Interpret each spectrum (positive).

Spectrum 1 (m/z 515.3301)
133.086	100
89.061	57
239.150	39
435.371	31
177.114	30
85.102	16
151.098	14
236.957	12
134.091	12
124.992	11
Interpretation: [M+H]+ of C24H50O9S; a weak lead is CCCCCCCCCCCCCCOCCOCCOCCOCCOCCOS(=O)(=O)O or something close to it. It comes off at 7.7 min.
Fragment ions: 85.102 C6H13+ | 89.061 C4H9O2+ | 124.992 C2H5O4S+ | 133.086 C6H13O3+ | 151.098 C6H15O4+ | 177.114 C8H17O4+ | 239.150 C10H23O6+ | 435.371 C24H51O6+ (SO3 lost)
Ranked candidates for C24H50O9S [M+H]+: CCCCCCCCCCCCCCOCCOCCOCCOCCOCCOS(=O)(=O)O 0.59 | something else 0.41

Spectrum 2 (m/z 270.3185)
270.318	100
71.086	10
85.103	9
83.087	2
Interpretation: The ion is C18H40N+. A better scan would help confirm this. It comes off at 7.7 min.
Fragment ions: 71.086 C5H11+ | 83.087 C6H11+ | 85.103 C6H13+ | 270.318 precursor

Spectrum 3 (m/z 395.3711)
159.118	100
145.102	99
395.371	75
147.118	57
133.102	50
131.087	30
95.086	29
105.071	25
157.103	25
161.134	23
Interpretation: Ion C29H47+, likely [M+H-2H2O]+ of C29H50O2; structure open. It comes off at 7.8 min.
Fragment ions: 95.086 C7H11+ | 105.071 C8H9+ | 131.087 C10H11+ | 133.102 C10H13+ | 145.102 C11H13+ | 147.118 C11H15+ | 157.103 C12H13+ | 159.118 C12H15+ | 161.134 C12H17+ | 395.371 precursor

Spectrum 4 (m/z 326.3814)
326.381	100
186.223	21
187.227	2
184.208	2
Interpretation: [M]+ of C22H48N; a weak lead is Didecyl-dimethylammonium, CCCCCCCCCC[N+](C)(C)CCCCCCCCCC or something close to it. A better scan would help confirm this. It comes off at 7.8 min.
Fragment ions: 184.208 C12H26N+ | 186.223 C12H28N+ | 326.381 precursor
Ranked candidates for C22H48N [M]+: Didecyl-dimethylammonium, CCCCCCCCCC[N+](C)(C)CCCCCCCCCC 0.65 | something else 0.35

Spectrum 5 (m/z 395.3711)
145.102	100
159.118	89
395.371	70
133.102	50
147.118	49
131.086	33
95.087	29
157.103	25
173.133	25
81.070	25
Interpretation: Ion C29H47+, likely [M+H-2H2O]+ of C29H50O2; structure open. Class: Steroids and steroid derivatives. It comes off at 7.9 min.
Fragment ions: 81.070 C6H9+ | 95.087 C7H11+ | 131.086 C10H11+ | 133.102 C10H13+ | 145.102 C11H13+ | 147.118 C11H15+ | 157.103 C12H13+ | 159.118 C12H15+ | 173.133 C13H17+ | 395.371 precursor

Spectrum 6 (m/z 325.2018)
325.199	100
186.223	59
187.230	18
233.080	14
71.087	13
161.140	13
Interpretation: Small ions: 161.140 C6H17N4O+, 71.087 C5H11+. Formula: undetermined. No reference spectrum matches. It comes off at 8.0 min.

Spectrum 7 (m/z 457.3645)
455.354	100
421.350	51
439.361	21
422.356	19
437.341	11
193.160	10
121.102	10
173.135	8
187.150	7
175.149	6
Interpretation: Best ion formula, uncertain: C30H47O3+. The selected precursor is its M+2 isotope peak. It comes off at 8.1 min.

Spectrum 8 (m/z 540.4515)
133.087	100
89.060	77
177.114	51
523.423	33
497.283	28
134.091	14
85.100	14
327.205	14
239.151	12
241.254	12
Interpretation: The ion is C28H62NO8+. Class: Organooxygen compounds. A better scan would help confirm this. It comes off at 8.1 min.
Fragment ions: 85.100 C6H13+ | 239.151 C10H23O6+ | 241.254 C16H33O+ | 327.205 C14H31O8+ | 523.423 C28H59O8+ (NH3 lost)

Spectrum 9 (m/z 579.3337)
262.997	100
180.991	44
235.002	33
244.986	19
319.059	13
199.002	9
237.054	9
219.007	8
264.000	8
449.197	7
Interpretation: Best ion formula, uncertain: C28H52O10P+. A better scan would help confirm this. It comes off at 8.2 min.

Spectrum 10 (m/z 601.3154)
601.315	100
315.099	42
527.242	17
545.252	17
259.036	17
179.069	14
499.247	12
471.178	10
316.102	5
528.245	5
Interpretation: Ion C28H51NaO10P+, likely [M+Na]+ of C28H51O10P; structure open. A better scan would help confirm this. It comes off at 8.2 min.
Fragment ions: 471.178 C20H33NaO9P+ | 527.242 C24H41NaO9P+ (C4H10O lost) | 545.252 C24H43NaO10P+ (C4H8 lost) | 601.315 precursor

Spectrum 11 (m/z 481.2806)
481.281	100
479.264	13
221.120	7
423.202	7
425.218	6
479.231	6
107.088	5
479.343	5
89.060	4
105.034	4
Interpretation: Best ion formula, uncertain: C32H37N2O2+. A better scan would help confirm this. It comes off at 8.3 min.

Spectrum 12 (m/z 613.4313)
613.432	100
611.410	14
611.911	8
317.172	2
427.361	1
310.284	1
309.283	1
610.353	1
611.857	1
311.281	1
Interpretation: Best ion formula, uncertain: C32H62NaO9+. This ion alone may not settle the call. It comes off at 8.5 min.

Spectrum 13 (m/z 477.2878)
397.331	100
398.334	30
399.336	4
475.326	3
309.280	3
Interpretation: [M+Na]+ of C22H46O7S; a weak lead is 2-[2-(2-hexadecoxyethoxy)ethoxy]ethyl hydrogen sulfate, CCCCCCCCCCCCCCCCOCCOCCOCCOS(=O)(=O)O or something close to it. It comes off at 8.5 min.
Fragment ions: 397.331 C22H46NaO4+ (SO3 lost)
Ranked candidates for C22H46O7S [M+Na]+: 2-[2-(2-hexadecoxyethoxy)ethoxy]ethyl hydrogen sulfate, CCCCCCCCCCCCCCCCOCCOCCOCCOS(=O)(=O)O 0.52 | something else 0.48

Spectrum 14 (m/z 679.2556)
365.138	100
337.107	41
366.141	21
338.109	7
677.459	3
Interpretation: Tentative formulas, best first: C33H43O15+ (score 0.14, explains 86%); C40H39O10+ (score 0.08, explains 86%). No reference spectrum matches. It comes off at 8.6 min.

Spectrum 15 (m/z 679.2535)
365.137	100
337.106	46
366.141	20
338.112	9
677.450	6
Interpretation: Tentative formulas, best first: C40H39O10+ (score 0.15, explains 83%). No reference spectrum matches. It comes off at 8.7 min.

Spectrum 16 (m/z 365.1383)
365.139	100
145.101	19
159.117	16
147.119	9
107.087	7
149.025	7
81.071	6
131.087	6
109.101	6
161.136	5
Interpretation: Best ion formula, uncertain: C22H21O5+. It comes off at 8.8 min.
Fragment ions: 81.071 C6H9+ | 107.087 C8H11+ | 109.101 C8H13+ | 131.087 C10H11+ | 145.101 C11H13+ | 147.119 C11H15+ | 149.025 C8H5O3+ | 159.117 C12H15+ | 365.139 precursor

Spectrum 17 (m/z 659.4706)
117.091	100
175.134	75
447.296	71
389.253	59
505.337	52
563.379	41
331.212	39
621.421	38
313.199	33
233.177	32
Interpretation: Tentative formulas, best first: C36H67O10+ (score 0.24, explains 87%). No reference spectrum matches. It comes off at 8.8 min.

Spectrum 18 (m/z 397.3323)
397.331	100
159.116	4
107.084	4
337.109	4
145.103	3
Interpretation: Best ion formula, uncertain: C24H45O4+. A better scan would help confirm this. It comes off at 8.9 min.

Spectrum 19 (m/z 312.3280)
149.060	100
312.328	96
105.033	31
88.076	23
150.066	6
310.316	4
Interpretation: The ion is C20H42NO+. A better scan would help confirm this. It comes off at 8.9 min.

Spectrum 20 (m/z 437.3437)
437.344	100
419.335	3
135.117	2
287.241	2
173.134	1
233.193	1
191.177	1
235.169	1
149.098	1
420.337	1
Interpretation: Best ion formula, uncertain: C30H45O2+. It comes off at 8.9 min.
Fragment ions: 135.117 C10H15+ | 149.098 C10H13O+ | 173.134 C13H17+ | 233.193 C16H25O+ | 235.169 C15H23O2+ | 287.241 C20H31O+ | 419.335 C30H43O+ (H2O lost) | 437.344 precursor

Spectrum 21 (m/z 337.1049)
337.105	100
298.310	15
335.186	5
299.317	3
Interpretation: Best ion formula, uncertain: C18H18NaO5+. A better scan would help confirm this. It comes off at 9.1 min.

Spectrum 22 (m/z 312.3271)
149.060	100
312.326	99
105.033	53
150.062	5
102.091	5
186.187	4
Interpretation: The ion is C20H42NO+. A better scan would help confirm this. It comes off at 9.2 min.

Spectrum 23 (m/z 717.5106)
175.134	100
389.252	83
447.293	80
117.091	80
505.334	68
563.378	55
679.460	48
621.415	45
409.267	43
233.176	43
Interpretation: Tentative formulas, best first: C38H73N2O8S+ (score 0.09, explains 83%). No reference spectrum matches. It comes off at 9.2 min.

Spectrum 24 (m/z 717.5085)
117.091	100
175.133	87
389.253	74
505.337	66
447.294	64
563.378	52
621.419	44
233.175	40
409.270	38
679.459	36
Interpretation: Tentative formulas, best first: C46H69O6+ (score 0.20, explains 91%). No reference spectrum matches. It comes off at 9.2 min.

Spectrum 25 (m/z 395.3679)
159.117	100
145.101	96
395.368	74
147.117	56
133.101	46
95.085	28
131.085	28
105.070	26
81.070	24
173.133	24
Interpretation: Best ion formula, uncertain: C29H47+. Class: Steroids and steroid derivatives. It comes off at 9.2 min.
Fragment ions: 81.070 C6H9+ | 95.085 C7H11+ | 105.070 C8H9+ | 131.085 C10H11+ | 133.101 C10H13+ | 145.101 C11H13+ | 147.117 C11H15+ | 159.117 C12H15+ | 173.133 C13H17+ | 395.368 precursor
Ranked candidates: Ikshusterol, CCC(CCC(C)C1CCC2C3C(O)C=C4CC(O)CCC4(C)C3CCC12C)C(C)C as [M+H-2H2O]+ 0.19 | Stigmast-4-ene-3,6-diol, CCC(CCC(C)C1CCC2C3CC(O)C4=CC(O)CCC4(C)C3CCC12C)C(C)C as [M+H-2H2O]+ 0.04 | CCC(CCC(C)C1CCC2C3C=CC4=CC=CCC4(C)C3CCC12C)C(C)C as [M+H]+ 0.04 | something else 0.73

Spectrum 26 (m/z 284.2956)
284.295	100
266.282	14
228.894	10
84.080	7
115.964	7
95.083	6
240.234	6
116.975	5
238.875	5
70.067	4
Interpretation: The ion is C18H38NO+. It comes off at 9.3 min.

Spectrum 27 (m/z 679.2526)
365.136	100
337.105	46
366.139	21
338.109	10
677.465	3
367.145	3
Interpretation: Tentative formulas, best first: C40H39O10+ (score 0.17, explains 91%). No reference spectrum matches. It comes off at 9.3 min.

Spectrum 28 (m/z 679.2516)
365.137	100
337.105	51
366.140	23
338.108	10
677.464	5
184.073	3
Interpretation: Tentative formulas, best first: C40H39O10+ (score 0.12, explains 90%). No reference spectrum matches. It comes off at 9.3 min.

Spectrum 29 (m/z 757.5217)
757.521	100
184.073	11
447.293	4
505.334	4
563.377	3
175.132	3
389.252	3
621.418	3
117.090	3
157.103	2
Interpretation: Best ion formula, uncertain: C42H75N2NaO6P+. This ion alone may not settle the call. It comes off at 9.4 min.
Fragment ions: 117.090 C6H13O2+ | 157.103 C12H13+ | 175.132 C9H19O3+ | 757.521 precursor

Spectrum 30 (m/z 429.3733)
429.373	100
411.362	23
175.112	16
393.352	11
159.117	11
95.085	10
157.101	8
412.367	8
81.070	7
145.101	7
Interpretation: [M+H]+ of C29H48O2; a weak lead is CCC(CCC(C)C1CCC2C3C(=O)C=C4CC(O)CCC4(C)C3CCC12C)C(C)C or something close to it. It comes off at 9.4 min.
Fragment ions: 81.070 C6H9+ | 95.085 C7H11+ | 145.101 C11H13+ | 157.101 C12H13+ | 159.117 C12H15+ | 175.112 C12H15O+ | 393.352 C29H45+ (2 H2O lost) | 411.362 C29H47O+ (H2O lost) | 429.373 precursor
Ranked candidates for C29H48O2 [M+H]+: CCC(CCC(C)C1CCC2C3C(=O)C=C4CC(O)CCC4(C)C3CCC12C)C(C)C 0.24 | 6alpha-hydroxystigmast-4-en-3-one, CCC(CCC(C)C1CCC2C3CC(O)C4=CC(=O)CCC4(C)C3CCC12C)C(C)C 0.10 | CCC(CCC(C)C1CCC2C3C(C=O)=C4CC(O)CCC4(C)C3CCC12C)C(C)C 0.05 | something else 0.61

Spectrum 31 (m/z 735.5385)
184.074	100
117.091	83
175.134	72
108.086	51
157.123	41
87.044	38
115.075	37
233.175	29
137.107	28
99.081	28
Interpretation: Best ion formula, uncertain: C42H76N2O6P+. A better scan would help confirm this. It comes off at 9.4 min.
Fragment ions: 87.044 C4H7O2+ | 99.081 C6H11O+ | 115.075 C6H11O2+ | 117.091 C6H13O2+ | 137.107 C8H13N2+ | 157.123 C9H17O2+ | 175.134 C9H19O3+ | 184.074 C5H15NO4P+

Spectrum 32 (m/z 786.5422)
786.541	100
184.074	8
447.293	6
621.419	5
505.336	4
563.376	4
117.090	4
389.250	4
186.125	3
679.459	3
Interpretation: Best ion formula, uncertain: C44H78NNaO7P+. This ion alone may not settle the call. It comes off at 9.6 min.
Fragment ions: 117.090 C6H13O2+ | 186.125 C11H17NNa+ | 786.541 precursor

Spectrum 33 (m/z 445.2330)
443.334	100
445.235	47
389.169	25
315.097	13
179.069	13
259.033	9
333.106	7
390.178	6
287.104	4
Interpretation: Best ion formula, uncertain: C20H39NaO7P+. It comes off at 9.7 min.

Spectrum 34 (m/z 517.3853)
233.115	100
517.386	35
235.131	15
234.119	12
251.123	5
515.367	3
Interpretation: Ion C30H54NaO5+, likely [M+Na]+ of C30H54O5; structure open. It comes off at 9.7 min.
Fragment ions: 251.123 C12H20NaO4+ | 517.386 precursor

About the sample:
Species: Homo sapiens
Mass spectrometer: maXis
Preparation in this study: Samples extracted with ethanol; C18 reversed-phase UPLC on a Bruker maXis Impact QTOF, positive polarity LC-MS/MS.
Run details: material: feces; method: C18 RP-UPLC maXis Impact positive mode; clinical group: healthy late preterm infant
